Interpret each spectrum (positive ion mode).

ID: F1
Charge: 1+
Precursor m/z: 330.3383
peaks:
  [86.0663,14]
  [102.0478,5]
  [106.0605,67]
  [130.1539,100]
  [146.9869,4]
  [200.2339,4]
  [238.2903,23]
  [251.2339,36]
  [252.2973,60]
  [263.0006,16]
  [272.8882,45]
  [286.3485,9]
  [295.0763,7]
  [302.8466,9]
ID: Best ion formula, uncertain: C20H44NO2+. Some main peaks are unassigned, so the spectrum may be mixed. It comes off at 8.7 min.

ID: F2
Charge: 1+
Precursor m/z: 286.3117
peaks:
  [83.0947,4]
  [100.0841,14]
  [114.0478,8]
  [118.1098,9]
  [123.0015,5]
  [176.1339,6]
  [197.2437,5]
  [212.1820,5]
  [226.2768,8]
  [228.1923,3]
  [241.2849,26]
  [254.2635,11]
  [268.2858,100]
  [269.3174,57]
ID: Best ion formula, uncertain: C18H40NO+. A better scan would help confirm this. Some main peaks are unassigned, so the spectrum may be mixed. It comes off at 9.3 min.

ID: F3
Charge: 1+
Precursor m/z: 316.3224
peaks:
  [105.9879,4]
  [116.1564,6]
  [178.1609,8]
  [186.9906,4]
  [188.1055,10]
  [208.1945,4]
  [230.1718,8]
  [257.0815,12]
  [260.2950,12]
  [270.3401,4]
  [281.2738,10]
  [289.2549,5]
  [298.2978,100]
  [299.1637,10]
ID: Best ion formula, uncertain: C19H42NO2+. Some main peaks are unassigned, so the spectrum may be mixed. It comes off at 8.9 min.

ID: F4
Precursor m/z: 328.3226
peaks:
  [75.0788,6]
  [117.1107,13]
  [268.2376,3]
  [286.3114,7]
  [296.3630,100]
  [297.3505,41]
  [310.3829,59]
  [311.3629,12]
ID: Ion formula C20H42NO2+; adduct and structure open. Some main peaks are unassigned, so the spectrum may be mixed. It comes off at 9.0 min.

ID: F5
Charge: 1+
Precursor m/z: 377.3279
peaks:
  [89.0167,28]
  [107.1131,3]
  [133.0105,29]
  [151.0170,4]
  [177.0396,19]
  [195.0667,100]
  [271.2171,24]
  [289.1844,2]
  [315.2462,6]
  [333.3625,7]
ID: Ion formula C21H45O5+; adduct and structure open. A better scan would help confirm this. Some main peaks are unassigned, so the spectrum may be mixed. It comes off at 8.6 min.

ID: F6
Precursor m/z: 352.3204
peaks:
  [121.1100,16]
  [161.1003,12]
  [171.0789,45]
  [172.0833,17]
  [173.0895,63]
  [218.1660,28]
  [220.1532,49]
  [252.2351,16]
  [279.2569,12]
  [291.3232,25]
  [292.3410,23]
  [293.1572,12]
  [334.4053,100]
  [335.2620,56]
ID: Ion formula C20H43NNaO2+; adduct and structure open. Another ion of the same compound would help confirm this. Some main peaks are unassigned, so the spectrum may be mixed. It comes off at 9.0 min.

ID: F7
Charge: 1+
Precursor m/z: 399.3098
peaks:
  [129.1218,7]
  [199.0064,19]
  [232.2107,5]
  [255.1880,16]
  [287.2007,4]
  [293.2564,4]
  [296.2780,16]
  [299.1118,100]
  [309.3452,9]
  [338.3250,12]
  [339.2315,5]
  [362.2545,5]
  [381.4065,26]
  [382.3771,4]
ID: Ion formula C21H44NaO5+; adduct and structure open. Another ion of the same compound would help confirm this. Some main peaks are unassigned, so the spectrum may be mixed. It comes off at 8.7 min.

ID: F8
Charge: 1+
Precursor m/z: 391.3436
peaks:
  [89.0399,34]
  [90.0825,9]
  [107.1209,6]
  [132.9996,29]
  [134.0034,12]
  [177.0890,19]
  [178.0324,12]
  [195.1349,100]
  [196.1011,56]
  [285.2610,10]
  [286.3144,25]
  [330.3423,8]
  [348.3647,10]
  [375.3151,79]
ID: Ion formula C22H47O5+; adduct and structure open. A better scan would help confirm this. Some main peaks are unassigned, so the spectrum may be mixed. It comes off at 9.5 min.

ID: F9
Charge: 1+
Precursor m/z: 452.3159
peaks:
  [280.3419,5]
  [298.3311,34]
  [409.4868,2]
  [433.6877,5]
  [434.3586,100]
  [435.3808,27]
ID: Ion formula C22H47NO6P+; adduct and structure open. A better scan would help confirm this. Some main peaks are unassigned, so the spectrum may be mixed. It comes off at 9.1 min.

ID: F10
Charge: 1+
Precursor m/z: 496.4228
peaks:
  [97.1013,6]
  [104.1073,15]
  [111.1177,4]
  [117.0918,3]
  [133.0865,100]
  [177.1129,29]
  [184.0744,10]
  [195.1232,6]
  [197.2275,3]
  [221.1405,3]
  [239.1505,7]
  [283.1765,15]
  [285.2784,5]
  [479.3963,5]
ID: [M+NH4]+ of C26H54O7; a weak lead is 3,6,9,12,15,18-Hexaoxadotriacontan-1-ol, CCCCCCCCCCCCCCOCCOCCOCCOCCOCCOCCO or something close to it. Likely class: Organooxygen compounds. It comes off at 9.0 min.
Peaks:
- 97.1013: C7H13+
- 195.1232: C8H19O5+
- 239.1505: C10H23O6+
- 283.1765: C12H27O7+
- 479.3963: C26H55O7+ (NH3 lost)
Candidates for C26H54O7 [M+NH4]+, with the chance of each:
- 3,6,9,12,15,18-Hexaoxadotriacontan-1-ol, CCCCCCCCCCCCCCOCCOCCOCCOCCOCCOCCO: 0.41
- CCCCCCCCCCCCC(C)OCCOCCOCCOCCOCCOCCO (in silico): 0.07
- something else: 0.52

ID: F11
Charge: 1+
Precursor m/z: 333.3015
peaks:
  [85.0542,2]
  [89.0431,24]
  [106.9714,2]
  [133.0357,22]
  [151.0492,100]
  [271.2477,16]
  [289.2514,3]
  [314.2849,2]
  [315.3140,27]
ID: Ion formula C19H41O4+; adduct and structure open. A better scan would help confirm this. Some main peaks are unassigned, so the spectrum may be mixed. It comes off at 8.8 min.

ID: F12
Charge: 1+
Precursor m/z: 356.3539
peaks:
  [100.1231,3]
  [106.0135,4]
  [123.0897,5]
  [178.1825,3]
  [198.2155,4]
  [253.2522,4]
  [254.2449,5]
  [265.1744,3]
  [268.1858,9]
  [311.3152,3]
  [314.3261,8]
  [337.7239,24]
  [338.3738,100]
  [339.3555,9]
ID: Best ion formula, uncertain: C22H46NO2+. Some main peaks are unassigned, so the spectrum may be mixed. It comes off at 8.7 min.

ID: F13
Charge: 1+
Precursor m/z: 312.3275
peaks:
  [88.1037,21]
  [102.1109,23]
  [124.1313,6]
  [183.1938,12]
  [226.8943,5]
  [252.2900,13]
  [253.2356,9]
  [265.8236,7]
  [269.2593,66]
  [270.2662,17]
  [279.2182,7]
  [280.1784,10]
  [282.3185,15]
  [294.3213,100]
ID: Best ion formula, uncertain: C20H42NO+. A better scan would help confirm this. Some main peaks are unassigned, so the spectrum may be mixed. It comes off at 8.9 min.

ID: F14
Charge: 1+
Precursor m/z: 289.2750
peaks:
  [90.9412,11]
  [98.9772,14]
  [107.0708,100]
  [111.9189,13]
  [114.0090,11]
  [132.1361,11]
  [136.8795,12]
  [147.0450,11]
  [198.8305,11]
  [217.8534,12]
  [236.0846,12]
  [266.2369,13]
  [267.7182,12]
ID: Best ion formula, uncertain: C17H37O3+. A better scan would help confirm this. It comes off at 9.1 min.

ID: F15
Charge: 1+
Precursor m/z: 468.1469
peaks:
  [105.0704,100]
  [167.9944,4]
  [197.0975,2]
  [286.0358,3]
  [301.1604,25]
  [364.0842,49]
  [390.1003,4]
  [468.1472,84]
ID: Best ion formula, uncertain: C29H26NOS2+. It comes off at 9.0 min.
Peaks:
- 105.0704: C8H9+
- 167.9944: C7H6NS2+
- 301.1604: C22H21O+
- 364.0842: C21H18NOS2+
- 468.1472: C29H26NOS2+ (precursor)

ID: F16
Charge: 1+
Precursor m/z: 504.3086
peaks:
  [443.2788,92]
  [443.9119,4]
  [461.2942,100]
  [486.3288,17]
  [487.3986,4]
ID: Best ion formula, uncertain: C23H48NNaO7P+. A better scan would help confirm this. It comes off at 9.5 min.

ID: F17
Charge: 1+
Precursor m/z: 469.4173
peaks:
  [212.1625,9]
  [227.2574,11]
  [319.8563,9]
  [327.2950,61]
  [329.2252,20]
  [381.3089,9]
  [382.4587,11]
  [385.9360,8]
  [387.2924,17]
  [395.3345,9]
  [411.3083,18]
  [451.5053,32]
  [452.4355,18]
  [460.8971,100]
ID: Ion formula C31H53N2O+; adduct and structure open. A better scan would help confirm this. Some main peaks are unassigned, so the spectrum may be mixed. It comes off at 9.4 min.

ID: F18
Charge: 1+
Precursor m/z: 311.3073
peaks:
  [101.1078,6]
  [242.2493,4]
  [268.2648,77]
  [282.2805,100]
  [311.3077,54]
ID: Likely formula C19H38N2O ([M+H]+, ion C19H39N2O+). It comes off at 8.7 min.
Peaks:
- 101.1078: C5H13N2+
- 242.2493: C15H32NO+ (C4H7N lost)
- 268.2648: C17H34NO+ (C2H5N lost)
- 282.2805: C18H36NO+ (CH3N lost)
- 311.3077: C19H39N2O+ (precursor)

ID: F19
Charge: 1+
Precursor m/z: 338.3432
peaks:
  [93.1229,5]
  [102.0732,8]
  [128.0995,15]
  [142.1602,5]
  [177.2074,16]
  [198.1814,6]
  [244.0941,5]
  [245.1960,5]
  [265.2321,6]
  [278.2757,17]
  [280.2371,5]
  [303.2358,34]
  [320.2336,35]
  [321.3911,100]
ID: Best ion formula, uncertain: C22H44NO+. A better scan would help confirm this. Some main peaks are unassigned, so the spectrum may be mixed. It comes off at 9.3 min.

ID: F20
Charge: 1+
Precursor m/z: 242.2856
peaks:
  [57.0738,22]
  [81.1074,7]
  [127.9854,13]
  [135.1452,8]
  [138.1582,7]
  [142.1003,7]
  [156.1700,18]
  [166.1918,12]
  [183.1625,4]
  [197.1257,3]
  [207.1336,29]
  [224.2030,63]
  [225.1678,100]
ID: Best ion formula, uncertain: C16H36N+. Some main peaks are unassigned, so the spectrum may be mixed. It comes off at 9.2 min.

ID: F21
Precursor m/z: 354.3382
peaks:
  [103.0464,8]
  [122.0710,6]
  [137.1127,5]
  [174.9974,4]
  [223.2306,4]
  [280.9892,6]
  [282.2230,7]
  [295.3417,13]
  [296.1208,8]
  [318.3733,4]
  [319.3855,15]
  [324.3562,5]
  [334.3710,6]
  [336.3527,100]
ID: Best ion formula, uncertain: C22H44NO2+. A better scan would help confirm this. Some main peaks are unassigned, so the spectrum may be mixed. It comes off at 9.0 min.

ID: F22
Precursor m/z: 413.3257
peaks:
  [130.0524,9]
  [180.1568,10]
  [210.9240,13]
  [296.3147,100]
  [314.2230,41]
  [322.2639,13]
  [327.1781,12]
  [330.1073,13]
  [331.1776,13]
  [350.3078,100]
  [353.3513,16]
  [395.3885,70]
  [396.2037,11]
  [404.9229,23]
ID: Ion formula C22H46NaO5+; adduct and structure open. Another ion of the same compound would help confirm this. Some main peaks are unassigned, so the spectrum may be mixed. It comes off at 9.5 min.

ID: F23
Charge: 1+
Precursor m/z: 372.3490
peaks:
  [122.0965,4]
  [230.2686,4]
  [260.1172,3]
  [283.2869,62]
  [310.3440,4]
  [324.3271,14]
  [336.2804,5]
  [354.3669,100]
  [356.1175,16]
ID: Best ion formula, uncertain: C22H46NO3+. Some main peaks are unassigned, so the spectrum may be mixed. It comes off at 8.8 min.

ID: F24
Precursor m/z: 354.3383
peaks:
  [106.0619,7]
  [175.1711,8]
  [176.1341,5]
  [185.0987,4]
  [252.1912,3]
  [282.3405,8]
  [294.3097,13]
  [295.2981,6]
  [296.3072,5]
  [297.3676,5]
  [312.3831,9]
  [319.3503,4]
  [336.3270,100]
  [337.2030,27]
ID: Best ion formula, uncertain: C22H44NO2+. It comes off at 9.4 min.
Peaks:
- 336.3270: C22H42NO+ (H2O lost)

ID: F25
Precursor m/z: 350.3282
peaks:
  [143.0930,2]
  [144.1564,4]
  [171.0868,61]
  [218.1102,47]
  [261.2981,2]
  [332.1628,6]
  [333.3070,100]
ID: Best ion formula, uncertain: C19H44NO4+. Another ion of the same compound would help confirm this. Some main peaks are unassigned, so the spectrum may be mixed. It comes off at 8.8 min.

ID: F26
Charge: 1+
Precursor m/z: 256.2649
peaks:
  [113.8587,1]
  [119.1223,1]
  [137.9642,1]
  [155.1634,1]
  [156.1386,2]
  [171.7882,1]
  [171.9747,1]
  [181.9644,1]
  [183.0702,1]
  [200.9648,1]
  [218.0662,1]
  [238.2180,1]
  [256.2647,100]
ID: Best ion formula, uncertain: C16H34NO+. A better scan would help confirm this. It comes off at 9.2 min.

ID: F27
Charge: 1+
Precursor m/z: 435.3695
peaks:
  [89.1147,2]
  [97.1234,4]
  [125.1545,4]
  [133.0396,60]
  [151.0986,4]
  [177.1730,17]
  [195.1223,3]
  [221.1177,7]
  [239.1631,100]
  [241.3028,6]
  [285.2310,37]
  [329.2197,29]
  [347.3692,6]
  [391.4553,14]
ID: Ion formula C24H51O6+; adduct and structure open. A better scan would help confirm this. Some main peaks are unassigned, so the spectrum may be mixed. It comes off at 9.3 min.

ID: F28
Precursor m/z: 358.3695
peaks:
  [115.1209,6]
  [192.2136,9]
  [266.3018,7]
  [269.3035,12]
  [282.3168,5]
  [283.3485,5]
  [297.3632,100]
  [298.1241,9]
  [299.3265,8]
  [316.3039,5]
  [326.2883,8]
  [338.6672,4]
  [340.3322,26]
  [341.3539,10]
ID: Best ion formula, uncertain: C22H48NO2+. Some main peaks are unassigned, so the spectrum may be mixed. It comes off at 9.0 min.

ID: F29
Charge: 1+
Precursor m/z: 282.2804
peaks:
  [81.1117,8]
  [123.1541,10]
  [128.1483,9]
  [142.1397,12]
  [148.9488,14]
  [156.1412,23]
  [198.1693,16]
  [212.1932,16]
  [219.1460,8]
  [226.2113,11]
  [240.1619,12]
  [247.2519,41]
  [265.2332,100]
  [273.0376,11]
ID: Best ion formula, uncertain: C18H36NO+. Some main peaks are unassigned, so the spectrum may be mixed. It comes off at 9.3 min.

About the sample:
Sample origin: Homo sapiens
MS platform: LTQ Orbitrap Velos
Treatment: viral protein M plasmid
Strain: HEK293T
Material: cells
Time: 48 h
Dataset: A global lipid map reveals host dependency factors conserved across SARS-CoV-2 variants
